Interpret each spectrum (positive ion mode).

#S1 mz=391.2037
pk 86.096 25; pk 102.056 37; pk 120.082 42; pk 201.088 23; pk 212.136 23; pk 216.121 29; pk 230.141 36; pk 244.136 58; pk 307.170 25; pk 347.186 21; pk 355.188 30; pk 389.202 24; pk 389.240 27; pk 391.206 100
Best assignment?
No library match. No formula scored well. Small ions: 102.056 C4H8NO2+, 86.096 C5H12N+. Commonly read as 86.096 (leucine or isoleucine immonium), though other structures fit. RT 122 s.

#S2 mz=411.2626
pk 116.068 5; pk 120.078 5 = C3H10N3O2+; pk 136.077 6 = C8H10NO+; pk 171.152 5 = C9H19N2O+; pk 213.083 5; pk 213.126 100; pk 214.129 14; pk 226.121 3; pk 227.109 3; pk 330.681 5; pk 339.220 3; pk 400.233 3; pk 409.236 3; pk 411.261 11 = precursor
What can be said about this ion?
Likely CC(C)C(N)C(=O)NC(C(=O)N1CCCC1C(=O)N1CCCC1C(=O)O)C(C)C or a close isomer (C20H34N4O5, [M+H]+). Confidence 0.72. RT 124 s.
Chance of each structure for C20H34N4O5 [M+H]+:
CC(C)C(N)C(=O)NC(C(=O)N1CCCC1C(=O)N1CCCC1C(=O)O)C(C)C 0.72
other 0.28

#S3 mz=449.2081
pk 104.052 47 = C4H10NS+; pk 130.087 36 = C6H12NO2+; pk 141.069 19 = C11H9+; pk 175.106 18; pk 185.096 73 = C13H13O+; pk 201.125 22 = C9H17N2O3+; pk 203.104 26 = C8H15N2O4+; pk 232.126 17; pk 233.109 20; pk 247.112 55 = C10H19N2O3S+; pk 316.129 33; pk 334.154 37; pk 447.239 74; pk 449.208 100 = precursor
Which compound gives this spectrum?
The ion is C18H33N4O7S+. Likely class: Carboxylic acids and derivatives. A better scan would help confirm this. Confidence 0.94. RT 125 s.

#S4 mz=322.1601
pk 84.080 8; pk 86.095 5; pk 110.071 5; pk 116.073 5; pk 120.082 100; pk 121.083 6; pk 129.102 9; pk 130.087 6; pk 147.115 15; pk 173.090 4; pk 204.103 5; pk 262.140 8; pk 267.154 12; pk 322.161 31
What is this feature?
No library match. Ranked ion formulas (unconfirmed): C16H24N3O2S+ (85% of fragment height). Small ions: 86.095 C5H12N+, 84.080 C5H10N+. RT 128 s.

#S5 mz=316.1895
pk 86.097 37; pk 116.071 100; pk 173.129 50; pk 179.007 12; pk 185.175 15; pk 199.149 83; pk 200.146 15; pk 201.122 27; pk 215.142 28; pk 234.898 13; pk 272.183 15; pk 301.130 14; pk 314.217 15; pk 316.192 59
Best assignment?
Tentative composition C14H26N3O5+. A better scan would help confirm this. RT 128 s.

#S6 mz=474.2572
pk 169.098 8 = C8H13N2O2+; pk 214.119 33 = C9H16N3O3+; pk 216.102 9 = C13H14NO2+; pk 243.136 13 = C11H19N2O4+; pk 244.099 11 = C14H14NO3+; pk 261.145 24 = C11H21N2O5+; pk 326.137 8; pk 343.162 31 = C14H23N4O6+ loss of C6H13NO2; pk 344.171 7; pk 375.189 14 = C15H27N4O7+ loss of C5H9NO; pk 457.229 13 = C20H33N4O8+ loss of NH3; pk 458.243 7; pk 472.235 7; pk 474.259 100 = precursor
What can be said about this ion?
Tentative composition C20H36N5O8+. Confidence 0.58. RT 129 s.
Chance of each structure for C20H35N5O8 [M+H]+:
Gln-Asp-Val-Leu, CC(C)CC(NC(=O)C(NC(=O)C(CC(=O)O)NC(=O)C(N)CCC(N)=O)C(C)C)C(=O)O 0.06
CCC(C)C(NC(=O)C(CCC(=O)O)NC(=O)C(CC(N)=O)NC(=O)C(N)C(C)C)C(=O)O (in silico) 0.05
other 0.89

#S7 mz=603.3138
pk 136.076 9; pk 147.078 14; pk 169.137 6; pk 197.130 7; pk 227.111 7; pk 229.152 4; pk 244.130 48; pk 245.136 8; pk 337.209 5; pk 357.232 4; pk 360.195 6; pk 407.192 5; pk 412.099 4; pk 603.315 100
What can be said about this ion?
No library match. Ranked ion formulas (unconfirmed): C28H47N2O12+ (79% of fragment height). If right, neutral C28H46N2O12, [M+H]+. If C28H47N2O12+: fragments: 357.232 C19H33O6+, 227.111 C15H15O2+, 197.130 C10H17N2O2+, 147.078 C5H11N2O3+, 136.076 C8H10NO+. RT 132 s.

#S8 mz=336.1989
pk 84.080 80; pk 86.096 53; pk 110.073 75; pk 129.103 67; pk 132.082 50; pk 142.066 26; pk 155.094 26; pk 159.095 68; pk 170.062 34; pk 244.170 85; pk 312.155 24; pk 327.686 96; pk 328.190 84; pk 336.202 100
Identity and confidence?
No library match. No formula scored well. Small ions: 86.096 C5H12N+, 84.080 C5H10N+. Commonly read as 86.096 (leucine or isoleucine immonium), 84.080 (lysine or pipecolate immonium), though other structures fit. RT 132 s.

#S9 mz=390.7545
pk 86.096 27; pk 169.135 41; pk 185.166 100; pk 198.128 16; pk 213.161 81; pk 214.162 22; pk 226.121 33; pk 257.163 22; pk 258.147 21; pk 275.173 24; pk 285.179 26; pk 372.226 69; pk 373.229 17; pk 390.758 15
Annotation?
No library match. No formula scored well. Small ions: 86.096 C5H12N+. Commonly read as 86.096 (leucine or isoleucine immonium), though other structures fit. RT 134 s.

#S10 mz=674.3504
pk 130.051 4; pk 136.076 3; pk 147.078 11 = C5H11N2O3+; pk 227.106 3; pk 233.129 16 = C13H17N2O2+; pk 244.131 100; pk 245.133 12; pk 261.124 8; pk 268.165 6; pk 407.189 4; pk 504.246 32; pk 505.251 6; pk 506.254 3; pk 674.351 70 = precursor
Best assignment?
Tentatively CC(N)C(=O)NC(C(=O)N1CCCC1C(=O)NC(Cc1ccc(O)cc1)C(=O)N1CCCC1C(=O)NC(CCC(N)=O)C(=O)O)C(C)C or a related isomer (C32H47N7O9, [M+H]+). Confidence 0.51. RT 134 s.
Chance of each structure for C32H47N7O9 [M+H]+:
CC(N)C(=O)NC(C(=O)N1CCCC1C(=O)NC(Cc1ccc(O)cc1)C(=O)N1CCCC1C(=O)NC(CCC(N)=O)C(=O)O)C(C)C 0.51
other 0.49

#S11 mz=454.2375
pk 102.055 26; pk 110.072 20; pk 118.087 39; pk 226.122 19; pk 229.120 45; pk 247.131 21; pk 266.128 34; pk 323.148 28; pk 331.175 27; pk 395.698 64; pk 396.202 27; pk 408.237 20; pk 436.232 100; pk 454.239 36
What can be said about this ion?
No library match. No formula scored well. Small ions: 118.087 C5H12NO2+, 102.055 C4H8NO2+. RT 138 s.

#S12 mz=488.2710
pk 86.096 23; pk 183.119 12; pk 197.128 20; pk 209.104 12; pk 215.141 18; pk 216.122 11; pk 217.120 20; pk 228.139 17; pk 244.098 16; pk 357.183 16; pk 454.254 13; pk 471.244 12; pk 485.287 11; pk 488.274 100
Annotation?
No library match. No formula scored well. Mass differences fit NH3 to 471.244. Small ions: 86.096 C5H12N+. Commonly read as 86.096 (leucine or isoleucine immonium), though other structures fit. RT 140 s.

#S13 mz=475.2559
pk 116.070 16; pk 120.083 10 = C8H10N+; pk 129.101 8 = C6H13N2O+; pk 136.077 18 = C8H10NO+; pk 169.135 17 = C9H17N2O+; pk 197.131 26 = C10H17N2O2+; pk 233.132 20; pk 261.125 17 = C14H17N2O3+; pk 279.133 23; pk 360.187 12; pk 362.210 8 = C19H28N3O4+ loss of C5H7NO2; pk 473.211 15; pk 473.283 7; pk 475.259 100 = precursor
Which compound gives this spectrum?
C24H35N4O6+; most likely C24H34N4O6 as [M+H]+. No structure assigned. A better scan would help confirm this. Confidence 0.93. RT 143 s.
Chance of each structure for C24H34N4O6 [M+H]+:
CC(C)C(N)C(=O)N1CCCC1C(=O)NC(Cc1ccc(O)cc1)C(=O)N1CCCC1C(=O)O (in silico) 0.20
other 0.80

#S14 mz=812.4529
pk 158.094 10 = C6H12N3O2+; pk 183.151 30 = C10H19N2O+; pk 184.156 6; pk 186.089 26 = C7H12N3O3+; pk 211.147 17 = C11H19N2O2+; pk 217.120 21; pk 285.158 26; pk 312.195 43; pk 313.196 9; pk 318.168 18; pk 528.304 63; pk 529.305 13; pk 596.339 15; pk 812.452 100 = precursor
Best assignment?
C36H62N9O12+; most likely C36H61N9O12 as [M+H]+. No structure assigned. Confidence 0.78. RT 150 s.

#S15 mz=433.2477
pk 86.097 57 = C5H12N+; pk 116.072 55 = C5H10NO2+; pk 120.082 62 = C8H10N+; pk 141.115 15 = C6H13N4+; pk 173.129 21 = C8H17N2O2+; pk 187.110 100 = C8H15N2O3+; pk 219.153 66; pk 247.145 19 = C14H19N2O2+ loss of C8H14N2O3; pk 318.186 63; pk 339.157 21; pk 421.893 20; pk 431.179 15; pk 431.247 26; pk 433.246 53 = precursor
Identity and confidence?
Tentative composition C22H33N4O5+. Confidence 0.58. RT 151 s.
Chance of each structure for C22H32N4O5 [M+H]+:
CC(NC(=O)C(NC(=O)C(N)Cc1ccccc1)C(C)C)C(=O)N1CCCC1C(=O)O 0.31
other 0.69

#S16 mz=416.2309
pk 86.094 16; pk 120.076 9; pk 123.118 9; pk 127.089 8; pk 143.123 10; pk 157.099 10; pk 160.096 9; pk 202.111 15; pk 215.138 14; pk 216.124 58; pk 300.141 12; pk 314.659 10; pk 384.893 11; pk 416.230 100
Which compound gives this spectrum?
Tentative composition C20H34NO8+. A better scan would help confirm this. RT 153 s.

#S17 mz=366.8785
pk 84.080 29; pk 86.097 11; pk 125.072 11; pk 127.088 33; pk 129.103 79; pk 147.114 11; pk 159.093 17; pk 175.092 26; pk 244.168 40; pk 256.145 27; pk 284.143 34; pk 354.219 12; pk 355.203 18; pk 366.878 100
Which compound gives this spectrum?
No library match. No formula scored well. Small ions: 86.097 C5H12N+, 84.080 C5H10N+. Commonly read as 84.080 (lysine or pipecolate immonium), though other structures fit. RT 153 s.

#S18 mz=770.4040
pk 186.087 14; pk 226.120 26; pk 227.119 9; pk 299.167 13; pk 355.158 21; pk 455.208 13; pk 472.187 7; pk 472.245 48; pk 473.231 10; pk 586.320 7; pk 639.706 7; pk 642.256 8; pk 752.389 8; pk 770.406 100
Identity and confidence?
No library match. No formula scored well. Mass differences fit H2O to 752.389. RT 155 s.

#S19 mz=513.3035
pk 116.073 3; pk 127.087 5 = C6H11N2O+; pk 141.067 6 = C6H9N2O2+; pk 158.094 16 = C6H12N3O2+; pk 183.146 3; pk 186.090 24; pk 213.127 7; pk 226.119 9 = C10H16N3O3+; pk 229.159 100; pk 230.160 18; pk 257.164 4; pk 285.156 41; pk 511.263 3; pk 513.307 15 = precursor
Identity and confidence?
C23H41N6O7+; most likely C23H40N6O7 as [M+H]+. No structure assigned. Confidence 0.70. RT 157 s.

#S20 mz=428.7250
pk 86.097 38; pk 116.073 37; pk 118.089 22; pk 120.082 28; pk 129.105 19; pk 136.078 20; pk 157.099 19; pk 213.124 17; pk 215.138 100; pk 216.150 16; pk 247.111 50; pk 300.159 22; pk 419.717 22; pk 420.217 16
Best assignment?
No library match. No formula scored well. Small ions: 86.097 C5H12N+. Commonly read as 86.097 (leucine or isoleucine immonium), though other structures fit. RT 157 s.

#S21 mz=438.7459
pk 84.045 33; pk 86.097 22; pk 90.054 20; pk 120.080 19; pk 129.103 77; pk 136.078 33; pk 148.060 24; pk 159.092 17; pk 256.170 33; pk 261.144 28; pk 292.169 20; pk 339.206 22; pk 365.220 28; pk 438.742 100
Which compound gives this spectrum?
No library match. No formula scored well. Small ions: 90.054 C3H8NO2+, 86.097 C5H12N+. Commonly read as 86.097 (leucine or isoleucine immonium), though other structures fit. RT 163 s.

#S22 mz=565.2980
pk 120.082 16 = C8H10N+; pk 199.110 15 = C9H15N2O3+; pk 215.142 14; pk 221.130 86 = C12H17N2O2+; pk 222.133 22; pk 229.158 35; pk 249.128 13 = C18H17O+; pk 264.146 13; pk 306.145 34; pk 377.186 19; pk 490.266 19 = C24H36N5O6+ loss of C2H5NO2; pk 498.197 13; pk 562.293 25; pk 565.299 100 = precursor
What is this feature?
C26H41N6O8+; most likely C26H40N6O8 as [M+H]+. No structure assigned. A better scan would help confirm this. Confidence 0.92. RT 165 s.

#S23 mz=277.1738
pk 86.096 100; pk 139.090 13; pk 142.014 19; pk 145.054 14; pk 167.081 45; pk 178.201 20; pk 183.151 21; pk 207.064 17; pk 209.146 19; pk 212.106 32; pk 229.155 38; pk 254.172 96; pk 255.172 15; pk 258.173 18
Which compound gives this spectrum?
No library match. No formula scored well. Small ions: 86.096 C5H12N+. Commonly read as 86.096 (leucine or isoleucine immonium), though other structures fit. RT 167 s.

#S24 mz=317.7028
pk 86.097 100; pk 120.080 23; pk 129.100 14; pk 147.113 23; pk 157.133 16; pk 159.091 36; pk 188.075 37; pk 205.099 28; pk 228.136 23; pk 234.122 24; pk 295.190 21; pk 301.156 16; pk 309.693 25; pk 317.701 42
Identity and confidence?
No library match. No formula scored well. Small ions: 86.097 C5H12N+. Commonly read as 86.097 (leucine or isoleucine immonium), though other structures fit. RT 168 s.

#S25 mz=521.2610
pk 136.078 12 = C8H10NO+; pk 197.134 6 = C15H17+; pk 199.109 13; pk 227.106 13; pk 233.129 4; pk 234.133 4 = C10H20NO5+; pk 243.135 10; pk 245.127 4; pk 261.132 8; pk 314.173 6; pk 358.199 21; pk 390.165 5 = C17H25N3NaO6+ loss of C6H13NO2; pk 503.304 5; pk 521.260 100 = precursor
What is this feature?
Tentative composition C23H38N4NaO8+. This ion alone may not settle the call. Confidence 0.67. RT 168 s.

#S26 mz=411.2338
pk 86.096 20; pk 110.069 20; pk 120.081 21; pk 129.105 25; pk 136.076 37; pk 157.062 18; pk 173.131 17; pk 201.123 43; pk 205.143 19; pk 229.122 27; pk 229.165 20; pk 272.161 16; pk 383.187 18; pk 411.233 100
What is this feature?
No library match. No formula scored well. Small ions: 86.096 C5H12N+. Commonly read as 86.096 (leucine or isoleucine immonium), though other structures fit. RT 173 s.

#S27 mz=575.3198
pk 120.080 7; pk 136.078 5 = C8H10NO+; pk 147.077 9 = C5H11N2O3+; pk 173.130 4; pk 201.126 7; pk 219.116 7; pk 244.130 100; pk 245.132 8; pk 279.137 10; pk 300.194 4; pk 357.211 7; pk 463.259 14; pk 526.510 8; pk 575.317 80 = precursor
Which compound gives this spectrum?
Tentative composition C26H44N6NaO7+. This ion alone may not settle the call. Confidence 0.72. RT 174 s.

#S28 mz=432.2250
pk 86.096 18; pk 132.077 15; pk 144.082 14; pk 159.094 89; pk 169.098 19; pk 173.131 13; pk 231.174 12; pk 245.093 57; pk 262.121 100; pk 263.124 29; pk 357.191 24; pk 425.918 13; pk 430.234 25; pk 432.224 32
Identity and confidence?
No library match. No formula scored well. Mass differences fit C2H5NO2 to 357.191. Small ions: 86.096 C5H12N+. Commonly read as 86.096 (leucine or isoleucine immonium), though other structures fit. RT 176 s.

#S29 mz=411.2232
pk 86.097 48 = C5H12N+; pk 88.039 23 = C3H6NO2+; pk 118.088 46 = C5H12NO2+; pk 120.081 100 = C8H10N+; pk 129.103 26 = C6H13N2O+; pk 136.074 29; pk 159.087 29 = C5H11N4O2+; pk 261.165 23; pk 263.147 29; pk 270.185 21; pk 323.129 22 = C15H19N2O6+ loss of C4H12N2; pk 379.216 21; pk 408.875 22; pk 411.224 76 = precursor
Best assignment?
Tentative composition C19H31N4O6+. This ion alone may not settle the call. Confidence 0.57. RT 177 s.

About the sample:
Sample origin: Mus musculus
Acquired on: maXis
Preparation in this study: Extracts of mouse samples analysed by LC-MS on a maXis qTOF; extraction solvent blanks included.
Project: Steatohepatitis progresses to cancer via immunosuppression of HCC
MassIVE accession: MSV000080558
